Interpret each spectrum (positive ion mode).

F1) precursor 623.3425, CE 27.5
- 55.055 (24) (C4H7+);
- 67.055 (55) (C5H7+);
- 69.034 (20) (C4H5O+);
- 79.055 (44) (C6H7+);
- 81.034 (100) (C5H5O+);
- 81.071 (63) (C6H9+);
- 83.050 (20) (C5H7O+);
- 83.086 (25) (C6H11+);
- 85.029 (19) (C4H5O2+);
- 91.055 (42) (C7H7+);
- 93.070 (43) (C7H9+);
- 95.050 (28) (C6H7O+);
- 95.086 (21) (C7H11+);
- 105.070 (29) (C8H9+);
- 107.086 (22) (C8H11+);
- 119.086 (19) (C9H11+);
- 131.086 (20) (C10H11+);
- 147.117 (18) (C11H15+);
- 193.122 (31) (C12H17O2+);
- 211.133 (40) (C12H19O3+);
- 461.291 (25) (C27H41O6+);
- 623.343 (89) (C33H51O11+ precursor)
Result: Ion formula probably C33H51O11+. Confidence 0.56.

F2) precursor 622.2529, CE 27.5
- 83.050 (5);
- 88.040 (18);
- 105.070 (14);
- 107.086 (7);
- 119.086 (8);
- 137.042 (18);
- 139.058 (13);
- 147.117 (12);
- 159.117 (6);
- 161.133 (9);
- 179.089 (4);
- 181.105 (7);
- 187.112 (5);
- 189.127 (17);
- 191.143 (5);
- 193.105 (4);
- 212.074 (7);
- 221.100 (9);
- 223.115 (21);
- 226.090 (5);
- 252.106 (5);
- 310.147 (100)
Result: By mass alone: 161.133 C12H17+, 159.117 C12H15+, 147.117 C11H15+, 119.086 C9H11+, 107.086 C8H11+, 105.070 C8H9+, 88.040 C3H6NO2+. Candidate ion formulas, none certain: C27H44NO13S+ 0.08. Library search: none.

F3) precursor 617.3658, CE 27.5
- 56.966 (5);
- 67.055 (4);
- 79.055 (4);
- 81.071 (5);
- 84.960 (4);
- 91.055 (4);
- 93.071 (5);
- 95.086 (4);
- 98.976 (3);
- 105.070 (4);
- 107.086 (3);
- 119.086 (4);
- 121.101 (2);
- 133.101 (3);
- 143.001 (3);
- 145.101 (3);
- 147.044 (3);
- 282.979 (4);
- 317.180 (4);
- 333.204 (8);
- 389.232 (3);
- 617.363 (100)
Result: By mass alone: 145.101 C11H13+, 133.101 C10H13+, 121.101 C9H13+, 119.086 C9H11+, 107.086 C8H11+, 105.070 C8H9+, 95.086 C7H11+, 93.071 C7H9+, 91.055 C7H7+, 81.071 C6H9+, 79.055 C6H7+. Often a marker: 91.055 (benzyl or tropylium); isomers are possible. Formula: undetermined. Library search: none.

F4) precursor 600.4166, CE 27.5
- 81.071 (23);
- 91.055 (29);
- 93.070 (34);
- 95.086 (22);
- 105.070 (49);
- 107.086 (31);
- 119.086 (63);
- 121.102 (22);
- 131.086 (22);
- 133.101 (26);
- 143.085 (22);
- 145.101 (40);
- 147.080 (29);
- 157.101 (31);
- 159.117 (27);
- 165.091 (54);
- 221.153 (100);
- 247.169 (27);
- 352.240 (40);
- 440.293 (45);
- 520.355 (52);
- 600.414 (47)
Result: By mass alone: 159.117 C12H15+, 157.101 C12H13+, 145.101 C11H13+, 143.085 C11H11+, 133.101 C10H13+, 131.086 C10H11+, 121.102 C9H13+, 119.086 C9H11+, 107.086 C8H11+, 105.070 C8H9+, 95.086 C7H11+, 93.070 C7H9+, 91.055 C7H7+, 81.071 C6H9+. Often a marker: 91.055 (benzyl or tropylium); isomers are possible. Formula: undetermined. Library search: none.

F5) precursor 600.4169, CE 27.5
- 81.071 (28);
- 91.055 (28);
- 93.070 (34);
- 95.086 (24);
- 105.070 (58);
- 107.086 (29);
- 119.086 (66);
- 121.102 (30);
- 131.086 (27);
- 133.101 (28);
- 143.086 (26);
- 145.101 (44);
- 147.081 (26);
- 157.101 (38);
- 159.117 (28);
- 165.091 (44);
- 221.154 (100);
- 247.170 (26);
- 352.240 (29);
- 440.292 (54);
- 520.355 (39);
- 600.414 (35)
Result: By mass alone: 159.117 C12H15+, 157.101 C12H13+, 145.101 C11H13+, 143.086 C11H11+, 133.101 C10H13+, 131.086 C10H11+, 121.102 C9H13+, 119.086 C9H11+, 107.086 C8H11+, 105.070 C8H9+, 95.086 C7H11+, 93.070 C7H9+, 91.055 C7H7+. Often a marker: 91.055 (benzyl or tropylium); isomers are possible. Candidate ion formulas, none certain: C36H59NO4P+ 0.10. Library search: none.

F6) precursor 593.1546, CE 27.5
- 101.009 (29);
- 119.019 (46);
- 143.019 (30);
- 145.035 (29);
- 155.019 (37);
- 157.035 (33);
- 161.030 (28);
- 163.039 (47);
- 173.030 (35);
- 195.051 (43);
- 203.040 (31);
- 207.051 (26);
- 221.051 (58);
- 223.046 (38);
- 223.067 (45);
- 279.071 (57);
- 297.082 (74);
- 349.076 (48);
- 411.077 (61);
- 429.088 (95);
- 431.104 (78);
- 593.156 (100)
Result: Possibly a dimer of the ion at 297.082. Losses from the precursor: C6H10O5 to 431.104. Formula: undetermined. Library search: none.

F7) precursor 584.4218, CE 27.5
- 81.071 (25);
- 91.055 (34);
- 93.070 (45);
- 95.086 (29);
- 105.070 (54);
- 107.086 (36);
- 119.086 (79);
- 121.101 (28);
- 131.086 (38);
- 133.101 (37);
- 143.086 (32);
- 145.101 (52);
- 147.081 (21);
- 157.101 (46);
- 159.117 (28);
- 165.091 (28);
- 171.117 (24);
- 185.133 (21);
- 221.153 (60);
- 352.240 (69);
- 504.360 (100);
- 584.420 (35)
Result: By mass alone: 171.117 C13H15+, 159.117 C12H15+, 157.101 C12H13+, 145.101 C11H13+, 143.086 C11H11+, 133.101 C10H13+, 131.086 C10H11+, 121.101 C9H13+, 119.086 C9H11+, 107.086 C8H11+, 105.070 C8H9+, 95.086 C7H11+, 93.070 C7H9+, 91.055 C7H7+, 81.071 C6H9+. Often a marker: 91.055 (benzyl or tropylium); isomers are possible. Candidate ion formulas, none certain: C38H54N3O2+ 0.10. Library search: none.

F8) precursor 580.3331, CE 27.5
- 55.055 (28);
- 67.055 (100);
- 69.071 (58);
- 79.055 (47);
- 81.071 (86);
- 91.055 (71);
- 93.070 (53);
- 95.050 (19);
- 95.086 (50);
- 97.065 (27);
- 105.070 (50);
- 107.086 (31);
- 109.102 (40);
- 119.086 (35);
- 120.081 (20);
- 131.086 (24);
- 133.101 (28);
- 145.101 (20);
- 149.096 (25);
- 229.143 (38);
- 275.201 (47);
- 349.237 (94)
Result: By mass alone: 149.096 C10H13O+, 145.101 C11H13+, 133.101 C10H13+, 131.086 C10H11+, 120.081 C8H10N+, 119.086 C9H11+, 109.102 C8H13+, 107.086 C8H11+, 105.070 C8H9+, 97.065 C6H9O+, 95.086 C7H11+, 95.050 C6H7O+, 93.070 C7H9+, 91.055 C7H7+. Often a marker: 120.081 (phenylalanine immonium), 91.055 (benzyl or tropylium); isomers are possible. Formula: undetermined. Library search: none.

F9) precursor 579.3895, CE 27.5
- 55.055 (38) (C4H7+);
- 67.055 (94) (C5H7+);
- 69.071 (29) (C5H9+);
- 79.055 (63) (C6H7+);
- 81.034 (23) (C5H5O+);
- 81.071 (100) (C6H9+);
- 83.086 (25) (C6H11+);
- 91.055 (49) (C7H7+);
- 93.070 (65) (C7H9+);
- 95.086 (63) (C7H11+);
- 105.070 (37) (C8H9+);
- 107.086 (40) (C8H11+);
- 109.102 (42) (C8H13+);
- 119.086 (35) (C9H11+);
- 121.102 (37) (C9H13+);
- 131.086 (24) (C10H11+);
- 133.102 (27) (C10H13+);
- 135.117 (22) (C10H15+);
- 145.101 (21) (C11H13+);
- 353.266 (100);
- 543.368 (31) (C33H51O6+ loss of 2 H2O);
- 561.375 (51)
Result: The ion is C33H55O8+. Confidence 0.97.

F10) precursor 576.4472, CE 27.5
- 55.055 (8) (C4H7+);
- 57.034 (14) (C3H5O+);
- 57.071 (28) (C4H9+);
- 67.055 (14) (C5H7+);
- 69.071 (10) (C5H9+);
- 71.086 (21) (C5H11+);
- 79.055 (9) (C6H7+);
- 81.034 (59) (C5H5O+);
- 81.071 (18) (C6H9+);
- 83.086 (20) (C6H11+);
- 85.102 (10) (C6H13+);
- 91.055 (10) (C7H7+);
- 95.050 (17) (C6H7O+);
- 95.086 (15) (C7H11+);
- 105.070 (9) (C8H9+);
- 109.101 (8) (C8H13+);
- 119.086 (8) (C9H11+);
- 129.070 (8) (C10H9+);
- 193.123 (20) (C12H17O2+);
- 267.159 (100) (C15H23O4+);
- 313.274 (91) (C19H37O3+);
- 505.389 (76) (C31H53O5+ loss of H9NO3)
Result: Ion formula probably C31H62NO8+.

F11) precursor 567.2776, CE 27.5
- 67.055 (1) (C5H7+);
- 79.055 (1) (C6H7+);
- 81.071 (1) (C6H9+);
- 91.055 (1) (C7H7+);
- 93.070 (1) (C7H9+);
- 95.086 (2) (C7H11+);
- 105.070 (1) (C8H9+);
- 107.086 (1) (C8H11+);
- 109.101 (1) (C8H13+);
- 119.086 (1) (C9H11+);
- 121.101 (1) (C9H13+);
- 131.086 (1) (C10H11+);
- 135.117 (1) (C10H15+);
- 145.101 (1) (C11H13+);
- 159.117 (1) (C12H15+);
- 163.148 (1) (C12H19+);
- 185.041 (1);
- 187.148 (1) (C14H19+);
- 189.164 (1) (C14H21+);
- 331.101 (1) (C12H20NaO9+);
- 405.225 (2) (C21H34NaO6+);
- 567.277 (100) (C27H44NaO11+ precursor)
Result: Ion formula probably C27H44NaO11+. Confidence 0.57.

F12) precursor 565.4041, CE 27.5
- 67.055 (38) (C5H7+);
- 81.071 (48) (C6H9+);
- 91.055 (39) (C7H7+);
- 93.070 (51) (C7H9+);
- 95.086 (36) (C7H11+);
- 105.070 (67) (C8H9+);
- 107.086 (51) (C8H11+);
- 109.102 (46) (C8H13+);
- 119.086 (100) (C9H11+);
- 121.101 (62) (C9H13+);
- 131.086 (26) (C10H11+);
- 133.101 (44) (C10H13+);
- 135.117 (37) (C10H15+);
- 143.086 (32) (C11H11+);
- 145.101 (41) (C11H13+);
- 157.101 (48) (C12H13+);
- 159.117 (33) (C12H15+);
- 175.148 (38) (C13H19+);
- 197.133 (30) (C15H17+);
- 273.186 (28) (C18H25O2+);
- 299.201 (50) (C20H27O2+);
- 565.404 (77) (C40H53O2+ precursor)
Result: [M+H]+ of C40H52O2; a weak lead is CC(C#CC1=C(C)CC(O)CC1(C)C)=CC=CC(C)=CC=CC=C(C)C=CC=C(C)C#CC1C(C)=CC(O)CC1(C)C or something close to it. Class: Prenol lipids. Confidence 0.51.
Structure candidates, most likely first: violaxanthin, CC(C=CC=C(C)C=CC12OC1(C)CC(O)CC2(C)C)=CC=CC=C(C)C=CC=C(C)C=CC12OC1(C)CC(O)CC2(C)C as [M+H-2H2O]+ 5% | CC(C#CC1=C(C)CC(O)CC1(C)C)=CC=CC(C)=CC=CC=C(C)C=CC=C(C)C#CC1C(C)=CC(O)CC1(C)C as [M+H]+ 5% | something else 90%

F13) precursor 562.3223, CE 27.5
- 55.055 (14) (C4H7+);
- 67.055 (14) (C5H7+);
- 69.071 (17) (C5H9+);
- 79.055 (17) (C6H7+);
- 81.034 (9) (C5H5O+);
- 81.071 (15) (C6H9+);
- 83.086 (8) (C6H11+);
- 91.055 (10) (C7H7+);
- 93.071 (11) (C7H9+);
- 95.050 (7) (C6H7O+);
- 95.086 (7) (C7H11+);
- 97.029 (8) (C5H5O2+);
- 97.102 (9) (C7H13+);
- 105.070 (9) (C8H9+);
- 107.086 (9) (C8H11+);
- 119.086 (9) (C9H11+);
- 125.096 (8) (C8H13O+);
- 223.133 (13) (C13H19O3+);
- 273.185 (10) (C18H25O2+);
- 285.170 (11) (C15H25O5+);
- 291.195 (98) (C18H27O3+);
- 365.232 (100) (C21H33O5+)
Result: C27H48NO11+; most likely C27H44O11 as [M+NH4]+. No structure assigned. Confidence 0.87.

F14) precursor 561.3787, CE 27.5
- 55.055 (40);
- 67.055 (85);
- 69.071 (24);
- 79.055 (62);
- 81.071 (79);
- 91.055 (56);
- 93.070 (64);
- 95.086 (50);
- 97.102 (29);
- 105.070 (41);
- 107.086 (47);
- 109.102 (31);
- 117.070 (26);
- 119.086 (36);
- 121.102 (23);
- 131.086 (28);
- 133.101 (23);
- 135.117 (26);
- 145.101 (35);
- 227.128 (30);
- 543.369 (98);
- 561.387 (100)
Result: Losses from the precursor: H2O to 543.369. By mass alone: 145.101 C11H13+, 135.117 C10H15+, 133.101 C10H13+, 131.086 C10H11+, 121.102 C9H13+, 119.086 C9H11+, 117.070 C9H9+, 109.102 C8H13+, 107.086 C8H11+, 105.070 C8H9+, 97.102 C7H13+, 95.086 C7H11+, 93.070 C7H9+, 91.055 C7H7+. Often a marker: 91.055 (benzyl or tropylium); isomers are possible. Formula: undetermined. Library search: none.

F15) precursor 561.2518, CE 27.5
- 69.034 (1) (C4H5O+);
- 85.029 (2) (C4H5O2+);
- 91.055 (1) (C7H7+);
- 98.976 (1);
- 119.049 (2) (C8H7O+);
- 137.059 (1) (C8H9O2+);
- 139.039 (1) (C7H7O3+);
- 147.044 (3) (C9H7O2+);
- 163.039 (1) (C9H7O3+);
- 175.039 (2) (C10H7O3+);
- 178.050 (4);
- 189.055 (1) (C11H9O3+);
- 206.045 (5);
- 207.066 (1) (C11H11O4+);
- 275.074 (1) (C9H16NaO8+);
- 335.095 (4) (C11H20NaO10+);
- 399.200 (1) (C18H32NaO8+);
- 461.200 (2) (C19H34NaO11+);
- 503.210 (1) (C21H36NaO12+ loss of C3H6O);
- 531.242 (14) (C23H40NaO12+ loss of CH2O);
- 543.236 (1);
- 561.252 (100) (C24H42NaO13+ precursor)
Result: Ion formula probably C24H42NaO13+. Confidence 0.59.

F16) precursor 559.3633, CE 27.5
- 55.055 (31) (C4H7+);
- 67.055 (49) (C5H7+);
- 69.071 (22) (C5H9+);
- 79.055 (48) (C6H7+);
- 81.034 (39) (C5H5O+);
- 81.071 (45) (C6H9+);
- 91.055 (48) (C7H7+);
- 93.070 (38) (C7H9+);
- 95.086 (29) (C7H11+);
- 105.070 (45) (C8H9+);
- 107.086 (38) (C8H11+);
- 119.086 (35) (C9H11+);
- 131.086 (25) (C10H11+);
- 133.101 (23) (C10H13+);
- 145.101 (22) (C11H13+);
- 147.117 (22) (C11H15+);
- 193.122 (22) (C12H17O2+);
- 211.133 (26) (C12H19O3+);
- 267.159 (24) (C15H23O4+);
- 275.201 (40) (C18H27O2+);
- 541.353 (48) (C33H49O6+ loss of H2O);
- 559.363 (100) (C33H51O7+ precursor)
Result: Ion formula probably C33H51O7+. Confidence 0.81.

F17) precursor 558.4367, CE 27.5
- 55.055 (14) (C4H7+);
- 57.034 (13) (C3H5O+);
- 57.071 (30) (C4H9+);
- 67.055 (16) (C5H7+);
- 71.086 (19) (C5H11+);
- 79.055 (11) (C6H7+);
- 81.034 (44) (C5H5O+);
- 81.071 (22) (C6H9+);
- 83.086 (22) (C6H11+);
- 85.029 (13) (C4H5O2+);
- 91.055 (15) (C7H7+);
- 95.050 (16) (C6H7O+);
- 95.086 (17) (C7H11+);
- 147.117 (10) (C11H15+);
- 157.101 (10) (C12H13+);
- 175.112 (10) (C12H15O+);
- 193.122 (31) (C12H17O2+);
- 211.133 (56) (C12H19O3+);
- 267.159 (10) (C15H23O4+);
- 285.170 (41) (C15H25O5+);
- 313.274 (61) (C19H37O3+);
- 523.400 (100) (C31H55O6+ loss of H2O + NH3)
Result: Ion formula probably C31H60NO7+.

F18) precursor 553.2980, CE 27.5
- 67.055 (1) (C5H7+);
- 81.070 (1) (C6H9+);
- 119.085 (1) (C9H11+);
- 184.035 (1);
- 184.056 (1);
- 185.042 (2) (C6H10NaO5+);
- 201.037 (1) (C6H10NaO6+);
- 259.079 (1) (C9H16NaO7+);
- 275.073 (1);
- 331.101 (2) (C12H20NaO9+);
- 345.117 (1) (C13H22NaO9+);
- 359.135 (1) (C16H23O9+);
- 391.245 (1) (C21H36NaO5+);
- 415.195 (1) (C18H32NaO9+);
- 483.220 (2) (C22H36NaO10+ loss of C5H10);
- 535.285 (1);
- 553.298 (100) (C27H46NaO10+ precursor)
Result: Tentatively the lipid MGMG 18:3;O (C27H46O10, [M+Na]+). Confidence 0.59.

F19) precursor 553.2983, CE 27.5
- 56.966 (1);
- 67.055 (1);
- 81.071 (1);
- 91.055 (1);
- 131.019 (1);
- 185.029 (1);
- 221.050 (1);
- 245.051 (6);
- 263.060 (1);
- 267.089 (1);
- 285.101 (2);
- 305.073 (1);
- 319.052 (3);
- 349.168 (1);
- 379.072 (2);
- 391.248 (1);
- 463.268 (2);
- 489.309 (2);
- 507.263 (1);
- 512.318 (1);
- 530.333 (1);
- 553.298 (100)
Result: By mass alone: 91.055 C7H7+, 81.071 C6H9+. Often a marker: 91.055 (benzyl or tropylium); isomers are possible. Formula: undetermined. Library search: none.

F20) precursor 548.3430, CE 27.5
- 55.055 (17) (C4H7+);
- 67.055 (46) (C5H7+);
- 79.055 (40) (C6H7+);
- 81.071 (47) (C6H9+);
- 91.055 (30) (C7H7+);
- 93.070 (51) (C7H9+);
- 95.086 (35) (C7H11+);
- 105.070 (33) (C8H9+);
- 107.086 (34) (C8H11+);
- 109.101 (23) (C8H13+);
- 119.086 (30) (C9H11+);
- 121.101 (26) (C9H13+);
- 131.085 (17) (C10H11+);
- 133.101 (24) (C10H13+);
- 135.117 (23) (C10H15+);
- 147.117 (24) (C11H15+);
- 149.133 (13) (C11H17+);
- 159.117 (14) (C12H15+);
- 161.133 (14) (C12H17+);
- 259.206 (33) (C18H27O+);
- 277.216 (35) (C18H29O2+);
- 351.253 (100) (C21H35O4+)
Result: Tentatively the lipid MGMG 18:3;O (C27H46O10, [M+NH4]+). Confidence 0.55.

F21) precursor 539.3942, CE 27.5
- 55.055 (23) (C4H7+);
- 57.034 (16) (C3H5O+);
- 57.071 (48) (C4H9+);
- 67.055 (33) (C5H7+);
- 69.071 (16) (C5H9+);
- 71.086 (28) (C5H11+);
- 79.055 (28) (C6H7+);
- 81.071 (40) (C6H9+);
- 83.086 (18) (C6H11+);
- 85.102 (14) (C6H13+);
- 93.070 (32) (C7H9+);
- 95.086 (52) (C7H11+);
- 107.086 (26) (C8H11+);
- 109.102 (14) (C8H13+);
- 135.117 (42) (C10H15+);
- 145.101 (24) (C11H13+);
- 163.112 (46) (C11H15O+);
- 227.128 (85) (C12H19O4+);
- 283.154 (53) (C15H23O5+);
- 313.274 (100) (C19H37O3+);
- 521.384 (73) (C31H53O6+ loss of H2O);
- 539.391 (21) (C31H55O7+ precursor)
Result: Ion formula probably C31H55O7+.

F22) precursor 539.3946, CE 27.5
- 55.055 (18) (C4H7+);
- 57.071 (55) (C4H9+);
- 67.055 (28) (C5H7+);
- 71.086 (40) (C5H11+);
- 79.055 (25) (C6H7+);
- 81.071 (34) (C6H9+);
- 83.086 (19) (C6H11+);
- 85.102 (21) (C6H13+);
- 93.070 (37) (C7H9+);
- 95.086 (52) (C7H11+);
- 107.086 (27) (C8H11+);
- 109.102 (18) (C8H13+);
- 135.117 (41) (C10H15+);
- 145.101 (23) (C11H13+);
- 163.112 (50) (C11H15O+);
- 209.117 (20) (C12H17O3+);
- 227.128 (89) (C12H19O4+);
- 239.237 (21) (C16H31O+);
- 283.154 (55) (C15H23O5+);
- 313.274 (100) (C19H37O3+);
- 521.384 (64) (C31H53O6+ loss of H2O);
- 539.393 (27) (C31H55O7+ precursor)
Result: Ion formula probably C31H55O7+.

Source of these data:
Source given for the study: Gardenia jasminoides
Instrument: Q Exactive
Project: Reference metabolome of Gardenia jasminoides, several tissues, redundant spectra removed
